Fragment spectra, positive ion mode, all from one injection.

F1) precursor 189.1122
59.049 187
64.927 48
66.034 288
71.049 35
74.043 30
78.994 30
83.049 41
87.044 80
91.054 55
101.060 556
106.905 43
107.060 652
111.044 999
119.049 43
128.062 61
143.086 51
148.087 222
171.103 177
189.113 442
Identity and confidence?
Fragments with one fitting formula: 148.087 C8H10N3+, 107.060 C6H7N2+, 101.060 C5H9O2+, 87.044 C4H7O2+, 66.034 C4H4N+, 59.049 C3H7O+. RT = 233 s

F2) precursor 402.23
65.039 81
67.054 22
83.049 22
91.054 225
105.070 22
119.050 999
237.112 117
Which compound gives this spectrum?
Fragments with one fitting formula: 91.054 C7H7+, 65.039 C5H5+. Often a marker: 91.054 (benzyl or tropylium); isomers are possible. RT = 231 s

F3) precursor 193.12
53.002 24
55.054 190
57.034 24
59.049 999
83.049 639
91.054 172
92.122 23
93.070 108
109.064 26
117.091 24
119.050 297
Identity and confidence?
Fragments with one fitting formula: 83.049 C5H7O+, 59.049 C3H7O+, 55.054 C4H7+. RT = 235 s

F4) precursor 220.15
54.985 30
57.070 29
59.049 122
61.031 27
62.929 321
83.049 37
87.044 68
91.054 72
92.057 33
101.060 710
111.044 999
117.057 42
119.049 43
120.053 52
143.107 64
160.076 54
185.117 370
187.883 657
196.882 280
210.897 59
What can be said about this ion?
Fragments with one fitting formula: 59.049 C3H7O+. RT = 232 s

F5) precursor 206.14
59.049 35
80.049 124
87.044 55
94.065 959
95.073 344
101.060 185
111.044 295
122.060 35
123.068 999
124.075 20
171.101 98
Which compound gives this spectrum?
Fragments with one fitting formula: 101.060 C5H9O2+, 87.044 C4H7O2+. RT = 235 s

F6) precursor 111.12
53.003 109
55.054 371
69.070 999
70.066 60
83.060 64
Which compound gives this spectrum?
Unknown. RT = 233 s

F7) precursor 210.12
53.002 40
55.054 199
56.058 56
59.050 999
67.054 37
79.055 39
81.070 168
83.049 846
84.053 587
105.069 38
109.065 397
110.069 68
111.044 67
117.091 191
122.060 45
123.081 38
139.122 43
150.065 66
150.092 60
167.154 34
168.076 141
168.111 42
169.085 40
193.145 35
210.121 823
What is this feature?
Fragments with one fitting formula: 117.091 C6H13O2+, 83.049 C5H7O+, 81.070 C6H9+, 59.050 C3H7O+, 55.054 C4H7+. RT = 230 s

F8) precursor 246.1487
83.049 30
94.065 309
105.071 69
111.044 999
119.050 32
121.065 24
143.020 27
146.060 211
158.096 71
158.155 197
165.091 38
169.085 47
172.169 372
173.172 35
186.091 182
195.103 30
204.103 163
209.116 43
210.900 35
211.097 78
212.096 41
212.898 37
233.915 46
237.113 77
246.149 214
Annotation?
Fragments with one fitting formula: 172.169 C10H22NO+, 111.044 C6H7O2+, 94.065 C6H8N+. RT = 231 s

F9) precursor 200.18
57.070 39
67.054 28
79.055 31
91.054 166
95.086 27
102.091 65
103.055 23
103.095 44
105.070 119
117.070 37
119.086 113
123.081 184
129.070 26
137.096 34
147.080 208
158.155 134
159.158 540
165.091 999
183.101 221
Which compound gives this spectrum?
Unassigned. RT = 233 s

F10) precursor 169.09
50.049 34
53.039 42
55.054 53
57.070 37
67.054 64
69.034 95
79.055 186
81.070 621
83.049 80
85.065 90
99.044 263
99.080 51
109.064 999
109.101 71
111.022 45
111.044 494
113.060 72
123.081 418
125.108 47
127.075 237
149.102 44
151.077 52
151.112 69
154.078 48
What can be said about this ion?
Unassigned. RT = 231 s

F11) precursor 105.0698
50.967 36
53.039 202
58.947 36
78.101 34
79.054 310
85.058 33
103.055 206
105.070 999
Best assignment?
The ion at 53.039 would be the monomer if this is a proton-bound dimer. Fragments with one fitting formula: 103.055 C8H7+, 79.054 C6H7+, 53.039 C4H5+. RT = 234 s

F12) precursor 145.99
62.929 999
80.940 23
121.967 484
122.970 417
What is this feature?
Reads as inorganic or metal-containing ion. RT = 234 s

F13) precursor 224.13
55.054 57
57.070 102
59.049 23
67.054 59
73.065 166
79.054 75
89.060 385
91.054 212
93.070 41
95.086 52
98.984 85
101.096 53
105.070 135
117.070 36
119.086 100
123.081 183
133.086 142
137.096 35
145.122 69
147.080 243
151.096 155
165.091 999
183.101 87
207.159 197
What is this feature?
Fragments with one fitting formula: 145.122 C8H17O2+, 133.086 C6H13O3+, 123.081 C8H11O+, 119.086 C9H11+, 105.070 C8H9+, 101.096 C6H13O+, 95.086 C7H11+, 91.054 C7H7+, 89.060 C4H9O2+, 79.054 C6H7+, 73.065 C4H9O+, 67.054 C5H7+, 57.070 C4H9+, 55.054 C4H7+. Often a marker: 91.054 (benzyl or tropylium), 89.060 (polyethylene glycol unit); isomers are possible. RT = 231 s

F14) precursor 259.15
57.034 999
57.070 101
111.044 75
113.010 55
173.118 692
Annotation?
Fragments with one fitting formula: 57.070 C4H9+, 57.034 C3H5O+. RT = 234 s

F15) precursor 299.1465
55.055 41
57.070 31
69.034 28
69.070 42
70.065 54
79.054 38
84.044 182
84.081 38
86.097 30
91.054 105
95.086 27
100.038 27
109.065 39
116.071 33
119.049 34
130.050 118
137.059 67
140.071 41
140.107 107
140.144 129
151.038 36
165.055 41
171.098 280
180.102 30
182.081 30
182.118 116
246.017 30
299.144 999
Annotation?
Fragments with one fitting formula: 140.144 C9H18N+, 109.065 C7H9O+, 95.086 C7H11+, 91.054 C7H7+, 86.097 C5H12N+, 84.081 C5H10N+, 84.044 C4H6NO+, 79.054 C6H7+, 70.065 C4H8N+, 69.070 C5H9+, 69.034 C4H5O+, 57.070 C4H9+, 55.055 C4H7+. Often a marker: 91.054 (benzyl or tropylium), 84.044 (glutamate or glutamine fragment), 70.065 (proline immonium); isomers are possible. RT = 233 s

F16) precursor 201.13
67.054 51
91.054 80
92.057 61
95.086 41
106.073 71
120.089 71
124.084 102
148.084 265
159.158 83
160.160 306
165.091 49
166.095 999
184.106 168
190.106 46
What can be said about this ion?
Fragments with one fitting formula: 67.054 C5H7+. RT = 235 s

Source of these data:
Sample origin: Homo sapiens
Instrument: Q Exactive
Smoking: ExSmoker
Material: urine
Extract: chloroform/methanol/water (1:3:1)
Clinical group: resistant hypertension patients
Method: pHILIC, Q Exactive, positive mode MS/MS
Title: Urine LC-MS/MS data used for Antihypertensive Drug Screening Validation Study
